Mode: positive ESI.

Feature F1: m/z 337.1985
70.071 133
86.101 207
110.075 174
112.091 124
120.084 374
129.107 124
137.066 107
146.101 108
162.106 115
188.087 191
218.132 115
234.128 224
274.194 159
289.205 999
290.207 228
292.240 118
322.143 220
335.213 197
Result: Reads as calcium adduct ion (CaC14H35NO3S+). Estimated probability 0.59. RT = 3.1 min

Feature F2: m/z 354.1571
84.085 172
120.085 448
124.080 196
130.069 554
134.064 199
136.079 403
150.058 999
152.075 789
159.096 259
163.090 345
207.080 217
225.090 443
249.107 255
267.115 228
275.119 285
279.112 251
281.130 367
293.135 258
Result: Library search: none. No formula scored well. RT = 3.2 min

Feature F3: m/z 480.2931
116.075 245
120.085 436
126.026 999
156.079 247
159.121 337
161.136 317
199.150 390 C15H19+
208.068 367
209.136 298
213.165 351 C16H21+
227.145 334 C16H19O+
319.242 253 C24H31+
337.254 905 C24H33O+
338.254 259 C16H36NO6+
355.266 311 C24H35O2+
462.268 888
463.272 456 C26H39O7+ loss of NH3
466.290 311
Result: Best ion formula, uncertain: C26H42NO7+. The call may need more than this one scan. Estimated probability 0.67. RT = 4.1 min

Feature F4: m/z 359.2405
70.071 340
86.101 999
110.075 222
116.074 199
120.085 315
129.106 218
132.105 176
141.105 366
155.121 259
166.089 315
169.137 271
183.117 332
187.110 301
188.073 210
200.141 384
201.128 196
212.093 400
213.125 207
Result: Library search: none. No formula scored well. RT = 3.3 min

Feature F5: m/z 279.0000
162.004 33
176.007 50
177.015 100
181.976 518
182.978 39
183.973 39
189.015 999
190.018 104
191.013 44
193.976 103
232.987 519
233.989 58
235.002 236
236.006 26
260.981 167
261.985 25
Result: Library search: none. Tentative formulas, best first: C10H9FKN2O2S+ 0.44. RT = 4.1 min

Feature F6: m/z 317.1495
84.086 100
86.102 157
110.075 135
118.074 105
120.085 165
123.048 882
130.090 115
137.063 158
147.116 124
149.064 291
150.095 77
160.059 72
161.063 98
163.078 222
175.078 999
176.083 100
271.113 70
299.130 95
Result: Best ion formula, uncertain: C15H22N2NaO4+. This ion alone may not settle the call. Much of the strong signal is not assigned to this ion. RT = 3.2 min

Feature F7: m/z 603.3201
116.074 107
120.084 75
180.105 31
200.094 188 C9H14NO4+
227.105 159 C10H15N2O4+
228.090 103 C10H14NO5+
251.141 29
263.141 267 C14H19N2O3+
264.144 50
269.152 48 C13H21N2O4+
295.167 70 C15H23N2O4+
313.177 999 C15H25N2O5+
314.182 186
323.162 32
341.174 292 C16H25N2O6+
342.175 57
486.264 31
488.240 72 C32H30N3O2+
Result: Best ion formula, uncertain: C34H43N4O6+. This scan alone may not settle the call. Estimated probability 0.64. RT = 4.6 min

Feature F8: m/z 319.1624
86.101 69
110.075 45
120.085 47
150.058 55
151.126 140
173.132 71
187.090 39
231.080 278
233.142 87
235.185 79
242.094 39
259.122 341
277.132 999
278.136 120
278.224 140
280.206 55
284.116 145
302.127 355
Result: Best ion formula, uncertain: C12H23N4O6+. The call may need more than this one scan. Much of the strong signal is not assigned to this ion. RT = 2.8 min

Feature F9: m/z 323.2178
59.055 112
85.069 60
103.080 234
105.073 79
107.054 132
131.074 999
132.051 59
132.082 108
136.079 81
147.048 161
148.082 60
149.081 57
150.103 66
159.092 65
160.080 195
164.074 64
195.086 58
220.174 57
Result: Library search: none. No formula scored well. RT = 4.0 min

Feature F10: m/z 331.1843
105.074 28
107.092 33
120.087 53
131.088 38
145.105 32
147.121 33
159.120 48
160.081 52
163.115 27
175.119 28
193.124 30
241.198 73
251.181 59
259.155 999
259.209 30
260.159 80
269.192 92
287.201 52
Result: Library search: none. Tentative formulas, best first: C19H27N2OS+ 0.12. RT = 3.8 min

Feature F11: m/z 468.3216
86.100 45
110.076 582
111.079 49
119.089 26
120.085 25
149.138 25
156.080 999 C11H10N+
157.083 85
159.097 43
180.106 54
199.184 51
272.181 33
342.159 39
420.293 35
422.302 186
423.307 63
424.320 28
466.293 41
Result: Tentatively CCC=CCC=CCC=CCC=CCC=CCCCCCC(=O)NC(Cc1ncc[nH]1)C(=O)O or a related isomer (C28H41N3O3, [M+H]+). This scan alone may not settle the call. Estimated probability 0.64. RT = 4.3 min.
Candidates for C28H41N3O3 [M+H]+, with the chance of each: CCC=CCC=CCC=CCC=CCC=CCCCCCC(=O)NC(Cc1ncc[nH]1)C(=O)O: 0.21 | not listed: 0.79

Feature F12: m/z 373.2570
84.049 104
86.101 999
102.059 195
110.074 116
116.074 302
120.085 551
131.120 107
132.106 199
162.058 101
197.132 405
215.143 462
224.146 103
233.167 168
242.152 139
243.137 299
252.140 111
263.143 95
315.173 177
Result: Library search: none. No formula scored well. RT = 3.4 min

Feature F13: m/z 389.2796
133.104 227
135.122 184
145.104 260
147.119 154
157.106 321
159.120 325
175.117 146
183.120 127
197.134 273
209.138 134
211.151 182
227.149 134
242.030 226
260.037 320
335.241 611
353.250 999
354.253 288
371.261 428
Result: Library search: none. No formula scored well. RT = 4.5 min

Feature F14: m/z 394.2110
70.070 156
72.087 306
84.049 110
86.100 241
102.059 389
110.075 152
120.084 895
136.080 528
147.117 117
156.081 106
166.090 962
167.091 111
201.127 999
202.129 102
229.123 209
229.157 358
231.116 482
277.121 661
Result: Best ion formula, uncertain: C18H28N5O5+. The call may need more than this one scan. Much of the strong signal is not assigned to this ion. RT = 3.2 min

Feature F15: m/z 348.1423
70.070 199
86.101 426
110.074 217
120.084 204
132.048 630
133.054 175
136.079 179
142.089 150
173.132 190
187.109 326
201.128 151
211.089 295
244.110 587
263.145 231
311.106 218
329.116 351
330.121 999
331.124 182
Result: Reads as calcium adduct ion (CaC13H28N2O4S+). Estimated probability 0.51. RT = 3.0 min

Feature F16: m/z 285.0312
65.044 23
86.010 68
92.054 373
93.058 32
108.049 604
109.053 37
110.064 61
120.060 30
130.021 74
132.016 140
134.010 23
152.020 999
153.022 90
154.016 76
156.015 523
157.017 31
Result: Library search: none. Tentative formulas, best first: C7H14N2O6PS+ 0.14. RT = 3.5 min

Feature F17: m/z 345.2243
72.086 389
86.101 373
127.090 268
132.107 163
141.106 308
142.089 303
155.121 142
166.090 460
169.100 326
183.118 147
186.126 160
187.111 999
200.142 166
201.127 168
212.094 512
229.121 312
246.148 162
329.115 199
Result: Best ion formula, uncertain: C14H29N6O4+. The call may need more than this one scan. Much of the strong signal is not assigned to this ion. RT = 3.0 min

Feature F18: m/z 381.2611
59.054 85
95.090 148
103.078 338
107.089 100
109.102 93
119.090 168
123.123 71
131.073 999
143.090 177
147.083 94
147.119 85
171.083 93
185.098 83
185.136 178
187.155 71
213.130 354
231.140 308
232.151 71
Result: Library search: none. No formula scored well. RT = 4.4 min

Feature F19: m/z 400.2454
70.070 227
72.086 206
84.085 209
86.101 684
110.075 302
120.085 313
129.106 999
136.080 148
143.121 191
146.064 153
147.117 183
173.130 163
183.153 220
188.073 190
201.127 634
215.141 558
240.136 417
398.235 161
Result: Best ion formula, uncertain: C19H34N3O6+. The call may need more than this one scan. Much of the strong signal is not assigned to this ion. RT = 3.2 min

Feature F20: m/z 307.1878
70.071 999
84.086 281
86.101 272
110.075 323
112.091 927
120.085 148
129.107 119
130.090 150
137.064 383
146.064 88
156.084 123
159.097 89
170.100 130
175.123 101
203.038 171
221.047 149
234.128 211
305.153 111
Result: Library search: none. No formula scored well. RT = 2.9 min

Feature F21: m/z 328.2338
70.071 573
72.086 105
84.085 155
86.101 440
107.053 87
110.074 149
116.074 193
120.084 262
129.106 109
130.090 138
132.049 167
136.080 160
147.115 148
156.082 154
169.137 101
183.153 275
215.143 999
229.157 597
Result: Best ion formula, uncertain: C14H34NO7+. The call may need more than this one scan. Much of the strong signal is not assigned to this ion. RT = 3.0 min

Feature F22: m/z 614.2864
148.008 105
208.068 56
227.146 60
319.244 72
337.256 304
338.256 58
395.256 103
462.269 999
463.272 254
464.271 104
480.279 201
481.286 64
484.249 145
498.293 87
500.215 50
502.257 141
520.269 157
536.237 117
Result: Tentatively 3-Sulfocholyltaurine, CC(CCC(=O)NCCS(=O)(=O)O)C1CCC2C3C(O)CC4CC(OS(=O)(=O)O)CCC4(C)C3CC(O)C12C or a related isomer (C26H45NO10S2, [M+NH4]+). Likely class: Steroids and steroid derivatives. The selected precursor is its M+1 isotope peak. Estimated probability 0.51. RT = 4.1 min

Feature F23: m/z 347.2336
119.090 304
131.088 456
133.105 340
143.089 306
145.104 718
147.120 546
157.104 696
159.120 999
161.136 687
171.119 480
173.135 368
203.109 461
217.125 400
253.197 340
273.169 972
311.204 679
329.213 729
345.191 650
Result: Best ion formula, uncertain: C20H31N2O3+. The call may need more than this one scan. Much of the strong signal is not assigned to this ion. RT = 4.0 min

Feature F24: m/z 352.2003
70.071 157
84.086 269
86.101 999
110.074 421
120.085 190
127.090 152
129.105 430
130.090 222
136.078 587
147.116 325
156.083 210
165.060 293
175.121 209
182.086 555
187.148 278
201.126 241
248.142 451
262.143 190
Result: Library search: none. No formula scored well. RT = 2.9 min

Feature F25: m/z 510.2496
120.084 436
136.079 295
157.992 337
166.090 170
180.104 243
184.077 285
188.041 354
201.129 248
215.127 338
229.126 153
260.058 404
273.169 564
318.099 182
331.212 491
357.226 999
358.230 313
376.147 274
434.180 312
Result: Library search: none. No formula scored well. RT = 3.9 min

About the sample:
Sample origin: Mus musculus
Mass spectrometer: impact
Treatment: uninfected control
Time: day 90 post-infection
Health: healthy
Material: feces
Extract: 50% methanol
Infection phase: post
Method: LC-MS C18 positive ESI, maXis Impact
Latitude and longitude as deposited: 32.84 N, 117.26 W
